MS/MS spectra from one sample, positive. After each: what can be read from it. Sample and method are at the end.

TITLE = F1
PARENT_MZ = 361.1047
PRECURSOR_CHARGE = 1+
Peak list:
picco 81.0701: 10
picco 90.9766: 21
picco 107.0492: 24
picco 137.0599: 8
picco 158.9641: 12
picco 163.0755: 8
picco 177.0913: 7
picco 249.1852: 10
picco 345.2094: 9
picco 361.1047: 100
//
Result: Ion formula probably C20H18NaO5+. Eluted at 233 s.

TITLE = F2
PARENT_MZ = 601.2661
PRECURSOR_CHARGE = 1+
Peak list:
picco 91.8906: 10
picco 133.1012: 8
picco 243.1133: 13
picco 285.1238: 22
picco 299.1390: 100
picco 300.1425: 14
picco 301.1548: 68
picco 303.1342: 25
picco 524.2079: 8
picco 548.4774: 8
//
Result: Ion C33H37N4O7+, likely [M+H]+ of C33H36N4O7; structure open. Class: Tetrapyrroles and derivatives. Confidence 0.89. Eluted at 243 s.

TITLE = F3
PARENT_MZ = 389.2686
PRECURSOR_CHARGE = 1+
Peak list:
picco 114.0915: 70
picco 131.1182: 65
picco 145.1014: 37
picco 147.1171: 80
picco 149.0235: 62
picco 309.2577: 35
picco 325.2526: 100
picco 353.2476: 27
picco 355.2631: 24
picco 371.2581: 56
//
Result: Mass differences fit H2O to 371.2581, 2 H2O to 353.2476, CH2O2 + H2O to 325.2526. Ion C24H37O4+, likely [M+H]+ of C24H36O4; structure open. Confidence 0.71. Eluted at 288 s.
Possible structures for C24H36O4 [M+H]+ (probability): 3,12-Diketocholanic acid, CC(CCC(=O)O)C1CCC2C3CCC4CC(=O)CCC4(C)C3CC(=O)C12C: 0.43 | 3,6-Diketocholanic acid, CC(CCC(=O)O)C1CCC2C3CC(=O)C4CC(=O)CCC4(C)C3CCC12C: 0.03 | 3beta-Hydroxy-19-oxochol-5-en-24-oic Acid, CC(CCC(=O)O)C1CCC2C3CC=C4CC(O)CCC4(C=O)C3CCC12C: 0.03 | not listed: 0.51

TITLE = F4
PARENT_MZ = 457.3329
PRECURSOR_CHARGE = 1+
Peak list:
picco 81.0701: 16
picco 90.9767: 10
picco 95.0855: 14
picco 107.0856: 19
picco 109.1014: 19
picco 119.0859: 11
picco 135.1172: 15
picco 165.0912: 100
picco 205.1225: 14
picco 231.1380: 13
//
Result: Ion C29H45O4+, likely [M+H]+ of C29H44O4; structure open. Confidence 0.74. Eluted at 334 s.
Possible structures for C29H44O4 [M+H]+ (probability): CC(=CCCC(C)=CCCC1(C)CCc2c(C)c(O)c(C)c(C)c2O1)CCC=C(CO)CO: 0.15 | CC(=CCCC1(C)CCc2c(C)c(O)c(C)c(C)c2O1)CCC=C(C)CCCC(C)C(=O)O (in silico): 0.05 | not listed: 0.80

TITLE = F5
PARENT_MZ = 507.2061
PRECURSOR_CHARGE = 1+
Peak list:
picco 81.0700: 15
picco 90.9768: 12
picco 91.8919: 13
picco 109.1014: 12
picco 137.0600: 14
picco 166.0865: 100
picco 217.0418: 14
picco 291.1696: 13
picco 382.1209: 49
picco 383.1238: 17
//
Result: Low-mass fragments fit 137.0600 C8H9O2+, 109.1014 C8H13+, 81.0700 C6H9+. Formula: undetermined. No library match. Eluted at 273 s.

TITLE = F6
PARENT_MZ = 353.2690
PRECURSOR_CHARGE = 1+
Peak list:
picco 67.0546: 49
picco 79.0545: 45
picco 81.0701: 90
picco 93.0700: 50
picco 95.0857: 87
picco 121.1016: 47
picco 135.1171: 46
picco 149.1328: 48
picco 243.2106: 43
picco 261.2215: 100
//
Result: Tentatively the lipid MG 18:3 (C21H36O4, [M+H]+). Confidence 0.56. Eluted at 303 s.

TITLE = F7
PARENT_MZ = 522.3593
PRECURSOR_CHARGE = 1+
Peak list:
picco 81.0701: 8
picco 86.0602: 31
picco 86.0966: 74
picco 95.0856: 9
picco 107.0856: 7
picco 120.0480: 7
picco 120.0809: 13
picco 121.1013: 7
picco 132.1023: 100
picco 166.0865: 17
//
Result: Low-mass fragments fit 132.1023 C6H14NO2+, 120.0809 C8H10N+, 95.0856 C7H11+, 86.0966 C5H12N+, 86.0602 C4H8NO+. Ranked ion formulas (unconfirmed): C33H48NO4+ 0.32. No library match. Eluted at 280 s.

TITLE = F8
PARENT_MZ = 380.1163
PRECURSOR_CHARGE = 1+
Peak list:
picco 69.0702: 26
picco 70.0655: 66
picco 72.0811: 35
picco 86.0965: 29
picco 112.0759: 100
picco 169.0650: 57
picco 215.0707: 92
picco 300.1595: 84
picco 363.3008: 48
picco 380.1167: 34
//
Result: Mass differences fit SO3 to 300.1595. Ion formula probably C18H22NO6S+. Confidence 0.72. Eluted at 233 s.
Possible structures for C18H21NO6S [M+H]+ (probability): O=C(C=CC=CC=Cc1ccc(OS(=O)(=O)O)c(O)c1)N1CCCCC1 (in silico): 0.05 | O=C(C=CC=CC=Cc1ccc(O)c(OS(=O)(=O)O)c1)N1CCCCC1 (in silico): 0.05 | not listed: 0.90

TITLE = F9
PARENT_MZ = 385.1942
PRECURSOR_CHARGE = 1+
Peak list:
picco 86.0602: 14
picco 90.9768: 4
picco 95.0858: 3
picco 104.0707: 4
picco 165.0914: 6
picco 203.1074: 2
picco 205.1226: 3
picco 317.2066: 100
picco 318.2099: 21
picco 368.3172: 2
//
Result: Low-mass fragments fit 165.0914 C10H13O2+, 86.0602 C4H8NO+. Formula: undetermined. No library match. Eluted at 320 s.

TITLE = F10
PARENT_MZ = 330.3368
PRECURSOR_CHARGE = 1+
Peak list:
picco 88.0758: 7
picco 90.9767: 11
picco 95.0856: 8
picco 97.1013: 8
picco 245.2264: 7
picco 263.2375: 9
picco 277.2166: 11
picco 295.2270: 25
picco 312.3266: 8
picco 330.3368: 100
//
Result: Mass differences fit H2O to 312.3266. Composition C20H44NO2+; not identified further. Eluted at 311 s.

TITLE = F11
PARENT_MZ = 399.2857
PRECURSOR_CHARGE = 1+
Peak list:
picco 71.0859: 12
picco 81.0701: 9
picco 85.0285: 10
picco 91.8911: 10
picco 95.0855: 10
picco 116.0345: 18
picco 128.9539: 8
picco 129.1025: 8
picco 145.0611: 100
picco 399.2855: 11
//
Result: Ion formula probably C21H39N2O5+. A better scan would help confirm this. Confidence 0.89. Eluted at 311 s.

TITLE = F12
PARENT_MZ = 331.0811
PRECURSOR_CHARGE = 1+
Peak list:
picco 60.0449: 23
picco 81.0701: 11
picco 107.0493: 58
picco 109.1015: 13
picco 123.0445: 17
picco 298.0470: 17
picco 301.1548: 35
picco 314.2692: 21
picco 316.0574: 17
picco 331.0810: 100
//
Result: Low-mass fragments fit 123.0445 C7H7O2+, 109.1015 C8H13+, 107.0493 C7H7O+, 81.0701 C6H9+, 60.0449 C2H6NO+. Formula: undetermined. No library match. Eluted at 232 s.

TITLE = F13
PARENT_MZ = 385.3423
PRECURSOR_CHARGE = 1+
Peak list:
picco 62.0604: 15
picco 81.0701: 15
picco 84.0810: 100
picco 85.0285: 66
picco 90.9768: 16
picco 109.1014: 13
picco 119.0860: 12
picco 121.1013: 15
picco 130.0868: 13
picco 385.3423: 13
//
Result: Ion formula probably C22H45N2O3+. Confidence 0.79. Eluted at 307 s.

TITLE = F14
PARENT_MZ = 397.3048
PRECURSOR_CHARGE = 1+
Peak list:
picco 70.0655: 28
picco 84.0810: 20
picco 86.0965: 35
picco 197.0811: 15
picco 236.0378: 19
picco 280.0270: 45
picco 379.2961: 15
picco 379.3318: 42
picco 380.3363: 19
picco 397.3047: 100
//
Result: Ion formula probably C22H41N2O4+. A better scan would help confirm this. Eluted at 239 s.

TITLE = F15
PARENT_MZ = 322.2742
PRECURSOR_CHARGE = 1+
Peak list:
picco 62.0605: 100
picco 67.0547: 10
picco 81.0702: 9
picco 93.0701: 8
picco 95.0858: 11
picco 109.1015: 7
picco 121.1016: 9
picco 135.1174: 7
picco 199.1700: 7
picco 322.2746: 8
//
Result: Tentatively the lipid NAE 18:3 (C20H35NO2, [M+H]+). Confidence 0.95. Eluted at 286 s.

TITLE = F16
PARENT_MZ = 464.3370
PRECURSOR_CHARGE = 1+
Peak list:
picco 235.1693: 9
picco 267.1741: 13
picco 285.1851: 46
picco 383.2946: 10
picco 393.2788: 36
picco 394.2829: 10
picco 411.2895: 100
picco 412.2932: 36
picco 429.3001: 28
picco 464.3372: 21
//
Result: Mass differences fit H2O + NH3 to 429.3001. Ion C27H46NO5+, likely [M+NH4]+ of C27H42O5; structure open. Confidence 0.84. Eluted at 289 s.

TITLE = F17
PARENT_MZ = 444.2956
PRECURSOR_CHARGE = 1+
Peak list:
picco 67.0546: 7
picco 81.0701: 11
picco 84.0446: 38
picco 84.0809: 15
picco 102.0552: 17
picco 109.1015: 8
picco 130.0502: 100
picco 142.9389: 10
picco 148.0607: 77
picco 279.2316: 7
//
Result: [M+H]+ of C23H41NO7; a weak lead is 2-(17-carboxyheptadecanoylamino)pentanedioic acid, O=C(O)CCCCCCCCCCCCCCCCC(=O)NC(CCC(=O)O)C(=O)O or something close to it. Confidence 0.52. Eluted at 243 s.
Possible structures for C23H41NO7 [M+H]+ (probability): 2-(17-carboxyheptadecanoylamino)pentanedioic acid, O=C(O)CCCCCCCCCCCCCCCCC(=O)NC(CCC(=O)O)C(=O)O: 0.17 | O=C(O)CCC(NC(=O)CCCCCCCC1OC1CCCCCCCCO)C(=O)O (in silico): 0.05 | CCCCCCC(O)CC1OC1CCCCCCCC(=O)NC(CCC(=O)O)C(=O)O (in silico): 0.04 | not listed: 0.74

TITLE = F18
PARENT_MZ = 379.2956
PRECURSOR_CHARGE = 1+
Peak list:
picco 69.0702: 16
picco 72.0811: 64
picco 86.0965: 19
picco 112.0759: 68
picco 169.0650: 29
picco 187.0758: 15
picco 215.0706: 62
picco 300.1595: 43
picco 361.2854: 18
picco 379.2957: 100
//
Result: Mass differences fit H2O to 361.2854. Ion C22H39N2O3+, likely [M+H]+ of C22H38N2O3; structure open. Confidence 0.73. Eluted at 232 s.

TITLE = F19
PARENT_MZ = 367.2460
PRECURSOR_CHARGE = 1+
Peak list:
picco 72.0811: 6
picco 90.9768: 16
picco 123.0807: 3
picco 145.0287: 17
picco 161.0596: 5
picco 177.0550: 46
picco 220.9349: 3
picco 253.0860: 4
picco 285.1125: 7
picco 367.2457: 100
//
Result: Ion formula probably C19H36NaO5+. This ion alone may not settle the call. Eluted at 266 s.

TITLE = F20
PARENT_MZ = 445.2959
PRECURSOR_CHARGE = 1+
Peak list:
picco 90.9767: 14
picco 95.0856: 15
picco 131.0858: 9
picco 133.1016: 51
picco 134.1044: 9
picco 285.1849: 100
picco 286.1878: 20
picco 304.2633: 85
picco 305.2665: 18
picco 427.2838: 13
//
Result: Ion formula probably C27H41O5+. Confidence 0.66. Eluted at 275 s.

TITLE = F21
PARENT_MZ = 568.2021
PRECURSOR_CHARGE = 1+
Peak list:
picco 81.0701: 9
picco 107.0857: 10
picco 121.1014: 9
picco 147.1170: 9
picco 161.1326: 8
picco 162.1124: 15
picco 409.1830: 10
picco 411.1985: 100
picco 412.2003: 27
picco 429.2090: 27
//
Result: Low-mass fragments fit 162.1124 C7H16NO3+, 147.1170 C11H15+, 121.1014 C9H13+, 107.0857 C8H11+, 81.0701 C6H9+. Formula: undetermined. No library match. Eluted at 260 s.

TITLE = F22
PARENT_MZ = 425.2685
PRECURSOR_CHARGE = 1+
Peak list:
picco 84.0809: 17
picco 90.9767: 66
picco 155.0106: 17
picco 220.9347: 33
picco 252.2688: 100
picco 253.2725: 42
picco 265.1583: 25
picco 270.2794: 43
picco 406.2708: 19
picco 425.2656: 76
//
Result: Low-mass fragments fit 84.0809 C5H10N+. Formula: undetermined. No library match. Eluted at 309 s.

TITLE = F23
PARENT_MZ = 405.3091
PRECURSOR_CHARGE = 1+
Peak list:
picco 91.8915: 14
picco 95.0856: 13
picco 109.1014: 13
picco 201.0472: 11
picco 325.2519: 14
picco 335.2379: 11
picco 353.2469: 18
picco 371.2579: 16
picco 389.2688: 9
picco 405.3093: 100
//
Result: Composition C22H42N2NaO3+; not identified further. This ion alone may not settle the call. Eluted at 239 s.

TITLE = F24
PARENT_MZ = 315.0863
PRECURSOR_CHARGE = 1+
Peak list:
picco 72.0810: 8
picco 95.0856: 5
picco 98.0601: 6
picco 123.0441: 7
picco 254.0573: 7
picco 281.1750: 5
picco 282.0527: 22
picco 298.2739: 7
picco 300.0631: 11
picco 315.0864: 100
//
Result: Low-mass fragments fit 123.0441 C7H7O2+, 98.0601 C5H8NO+, 95.0856 C7H11+, 72.0810 C4H10N+. Formula: undetermined. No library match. Eluted at 251 s.

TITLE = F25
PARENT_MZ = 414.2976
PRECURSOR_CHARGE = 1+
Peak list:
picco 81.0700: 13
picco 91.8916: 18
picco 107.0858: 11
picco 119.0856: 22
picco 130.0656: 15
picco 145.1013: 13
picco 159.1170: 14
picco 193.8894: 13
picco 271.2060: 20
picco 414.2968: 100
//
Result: [M+Na]+ of C24H41NO3; a weak lead is CC(CCC(N)=O)C1CCC2C3CCC4CC(O)CCC4(C)C3CC(O)C12C or something close to it. This ion alone may not settle the call. Confidence 0.51. Eluted at 270 s.

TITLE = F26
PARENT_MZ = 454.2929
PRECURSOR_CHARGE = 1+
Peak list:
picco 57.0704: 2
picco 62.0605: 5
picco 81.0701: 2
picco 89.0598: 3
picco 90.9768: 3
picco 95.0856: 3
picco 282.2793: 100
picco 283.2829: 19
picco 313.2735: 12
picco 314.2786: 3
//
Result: Mass differences fit C2H8NO4P to 313.2735. Probably LPE 16:0, C21H44NO7P, as [M+H]+. Confidence 0.84. Eluted at 315 s.

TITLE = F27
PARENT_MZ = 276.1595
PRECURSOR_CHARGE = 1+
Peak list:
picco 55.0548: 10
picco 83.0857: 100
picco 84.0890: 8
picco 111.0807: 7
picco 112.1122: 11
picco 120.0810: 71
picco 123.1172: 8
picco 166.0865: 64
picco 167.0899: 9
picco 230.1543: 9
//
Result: Tentatively N-(cyclohexylcarbonyl)phenylalanine, O=C(NC(Cc1ccccc1)C(=O)O)C1CCCCC1 (C16H21NO3, [M+H]+). Confidence 0.68. Eluted at 243 s.
Possible structures for C16H21NO3 [M+H]+ (probability): N-(cyclohexylcarbonyl)phenylalanine, O=C(NC(Cc1ccccc1)C(=O)O)C1CCCCC1: 0.68 | not listed: 0.32

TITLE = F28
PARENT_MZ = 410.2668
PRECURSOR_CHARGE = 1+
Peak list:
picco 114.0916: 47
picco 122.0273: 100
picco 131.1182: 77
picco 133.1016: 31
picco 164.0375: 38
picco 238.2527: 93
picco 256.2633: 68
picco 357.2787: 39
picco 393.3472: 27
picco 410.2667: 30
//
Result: Probably LPE O-14:1, C19H40NO6P, as [M+H]+. A better scan would help confirm this. Confidence 0.86. Eluted at 295 s.

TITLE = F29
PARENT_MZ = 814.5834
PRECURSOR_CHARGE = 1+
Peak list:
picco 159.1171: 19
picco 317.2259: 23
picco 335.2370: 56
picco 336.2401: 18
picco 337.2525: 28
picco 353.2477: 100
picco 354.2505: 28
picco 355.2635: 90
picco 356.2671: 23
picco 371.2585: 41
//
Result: Low-mass fragments fit 159.1171 C12H15+. Formula: undetermined. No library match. Eluted at 314 s.

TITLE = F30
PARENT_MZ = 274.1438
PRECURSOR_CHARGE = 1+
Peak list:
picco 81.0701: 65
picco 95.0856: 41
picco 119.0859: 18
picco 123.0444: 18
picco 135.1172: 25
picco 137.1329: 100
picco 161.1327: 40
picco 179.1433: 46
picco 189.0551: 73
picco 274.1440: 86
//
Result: Tentatively O=C(C=CC=Cc1ccc(O)c(O)c1)N1CCCCC1 (C16H19NO3, [M+H]+). Confidence 0.52. Eluted at 234 s.
Possible structures for C16H19NO3 [M+H]+ (probability): O=C(C=CC=Cc1ccc(O)c(O)c1)N1CCCCC1: 0.52 | not listed: 0.48

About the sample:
Organism: Homo sapiens
Acquired on: Q Exactive
Study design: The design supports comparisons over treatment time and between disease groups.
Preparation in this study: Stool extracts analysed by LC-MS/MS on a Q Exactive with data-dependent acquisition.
Sample metadata: material: feces; time: week 2; clinical group: inflammatory bowel disease
Dataset: Untargeted Metabolomics Samples UCSD
MassIVE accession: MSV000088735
